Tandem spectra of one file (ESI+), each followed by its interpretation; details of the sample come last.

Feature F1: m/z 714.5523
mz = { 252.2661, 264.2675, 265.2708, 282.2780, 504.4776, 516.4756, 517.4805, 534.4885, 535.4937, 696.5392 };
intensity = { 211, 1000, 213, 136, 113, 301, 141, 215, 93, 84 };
ann = ["", "C18H34N+", "", "C18H36NO+", "C33H62NO2+", "C34H62NO2+ (C6H14O7 lost)", "", "C34H64NO3+ (C6H12O6 lost)", "", "C40H74NO8+ (H2O lost)"]
What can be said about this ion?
A weak lead: HexCer 34:2;O3, C40H75NO9, [M+H]+. Estimated probability 0.56. It comes off at 9.5 min.

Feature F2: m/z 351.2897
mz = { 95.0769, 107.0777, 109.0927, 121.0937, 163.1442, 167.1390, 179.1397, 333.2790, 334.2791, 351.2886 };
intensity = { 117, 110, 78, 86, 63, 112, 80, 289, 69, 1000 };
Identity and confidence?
Ion C22H39O3+, likely [M+H]+ of C22H38O3; structure open. It comes off at 8.7 min.

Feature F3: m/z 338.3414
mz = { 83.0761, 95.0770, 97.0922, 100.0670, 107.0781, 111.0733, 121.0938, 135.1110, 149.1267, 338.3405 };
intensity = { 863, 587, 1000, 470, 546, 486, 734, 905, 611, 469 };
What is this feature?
Ion formula C22H44NO+; adduct and structure open. A better scan would help confirm this. Some main peaks are unassigned, so the spectrum may be mixed. It comes off at 9.5 min.

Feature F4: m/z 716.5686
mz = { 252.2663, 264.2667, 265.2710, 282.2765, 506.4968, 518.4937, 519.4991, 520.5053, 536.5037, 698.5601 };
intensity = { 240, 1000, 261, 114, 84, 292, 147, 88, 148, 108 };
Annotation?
Ion formula C40H78NO9+; adduct and structure open. A better scan would help confirm this. It comes off at 9.7 min.

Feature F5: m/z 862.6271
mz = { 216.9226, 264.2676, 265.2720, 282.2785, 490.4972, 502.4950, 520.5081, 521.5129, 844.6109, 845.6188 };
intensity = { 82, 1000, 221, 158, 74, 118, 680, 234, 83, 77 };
ann = ["", "C18H34N+", "", "C18H36NO+", "C33H64NO+", "", "C34H66NO2+", "", "C46H86NO12+ (H2O lost)", ""]
Identity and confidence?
Ion formula probably C46H88NO13+. The call may need more than this one scan. Estimated probability 0.67. It comes off at 9.6 min.

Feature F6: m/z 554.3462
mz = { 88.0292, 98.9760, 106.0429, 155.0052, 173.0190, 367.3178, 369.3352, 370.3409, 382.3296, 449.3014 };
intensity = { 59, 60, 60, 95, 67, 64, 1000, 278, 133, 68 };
ann = ["", "", "", "", "", "", "C23H45O3+ (C3H8NO6P lost)", "", "C23H44NO3+ (C3H9O6P lost)", "C23H46O6P+ (C3H7NO3 lost)"]
What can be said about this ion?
Probably LPS 20:0, C26H52NO9P, as [M+H]+. Estimated probability 0.76. It comes off at 8.2 min.

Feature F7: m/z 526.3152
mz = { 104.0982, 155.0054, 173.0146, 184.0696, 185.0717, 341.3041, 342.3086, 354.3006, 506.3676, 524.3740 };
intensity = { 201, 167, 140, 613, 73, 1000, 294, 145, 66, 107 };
ann = ["", "", "", "", "", "C21H41O3+ (C3H8NO6P lost)", "", "C21H40NO3+ (C3H9O6P lost)", "", ""]
Identity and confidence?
A weak lead: LPS 18:0, C24H48NO9P, [M+H]+. Estimated probability 0.55. It comes off at 7.9 min.

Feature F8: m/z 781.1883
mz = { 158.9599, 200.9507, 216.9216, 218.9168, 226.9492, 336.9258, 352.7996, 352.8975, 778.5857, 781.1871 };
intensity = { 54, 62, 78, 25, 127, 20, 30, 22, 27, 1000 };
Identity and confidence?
Likely siloxane background ion. A better scan would help confirm this. Estimated probability 0.93. It comes off at 10.2 min.

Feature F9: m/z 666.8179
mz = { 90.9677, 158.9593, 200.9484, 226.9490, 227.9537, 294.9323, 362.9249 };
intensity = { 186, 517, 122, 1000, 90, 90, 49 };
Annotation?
Likely inorganic or metal-containing ion. Estimated probability 0.80. It comes off at 10.5 min.

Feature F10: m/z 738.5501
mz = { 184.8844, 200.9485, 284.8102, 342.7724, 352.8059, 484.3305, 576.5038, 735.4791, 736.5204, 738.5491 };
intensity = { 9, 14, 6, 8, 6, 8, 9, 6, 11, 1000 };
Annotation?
Ion formula C40H77NNaO9+; adduct and structure open. Another ion of the same compound would help confirm this. It comes off at 9.7 min.

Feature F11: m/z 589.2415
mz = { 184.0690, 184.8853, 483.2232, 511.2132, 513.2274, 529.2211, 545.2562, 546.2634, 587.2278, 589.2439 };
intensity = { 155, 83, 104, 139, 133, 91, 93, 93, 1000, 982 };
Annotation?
Ion formula probably C35H33N4O5+. It comes off at 8.7 min.

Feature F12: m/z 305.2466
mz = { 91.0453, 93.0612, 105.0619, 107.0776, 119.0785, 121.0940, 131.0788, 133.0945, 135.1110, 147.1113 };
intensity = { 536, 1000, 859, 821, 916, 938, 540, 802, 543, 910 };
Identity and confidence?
Not annotated. It comes off at 8.0 min.

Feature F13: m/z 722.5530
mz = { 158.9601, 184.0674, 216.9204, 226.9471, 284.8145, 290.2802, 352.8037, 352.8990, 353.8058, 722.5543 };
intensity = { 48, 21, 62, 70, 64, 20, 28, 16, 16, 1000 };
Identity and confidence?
Ion formula C40H77NNaO8+; adduct and structure open. Another ion of the same compound would help confirm this. It comes off at 9.9 min.

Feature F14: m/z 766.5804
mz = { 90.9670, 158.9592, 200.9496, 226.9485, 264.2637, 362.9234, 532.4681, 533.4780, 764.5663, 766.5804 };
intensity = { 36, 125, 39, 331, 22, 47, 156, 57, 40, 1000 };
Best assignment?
Ion formula C42H81NNaO9+; adduct and structure open. Another ion of the same compound would help confirm this. It comes off at 10.4 min.

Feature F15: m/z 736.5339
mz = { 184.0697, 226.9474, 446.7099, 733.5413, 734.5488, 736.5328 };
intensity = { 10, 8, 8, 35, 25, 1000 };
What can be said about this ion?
Ion formula C40H75NNaO9+; adduct and structure open. Another ion of the same compound would help confirm this. It comes off at 9.5 min.

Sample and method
Sample origin: Kyphosus vaigiensis
Mass spectrometer: maXis
Study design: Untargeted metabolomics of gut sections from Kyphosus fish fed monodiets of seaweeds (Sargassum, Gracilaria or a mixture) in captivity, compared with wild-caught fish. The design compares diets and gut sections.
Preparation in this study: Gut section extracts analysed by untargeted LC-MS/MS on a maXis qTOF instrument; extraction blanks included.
Sample metadata: treatment: Gracilaria diet; setting: farmed; material: pyloric caeca
Title: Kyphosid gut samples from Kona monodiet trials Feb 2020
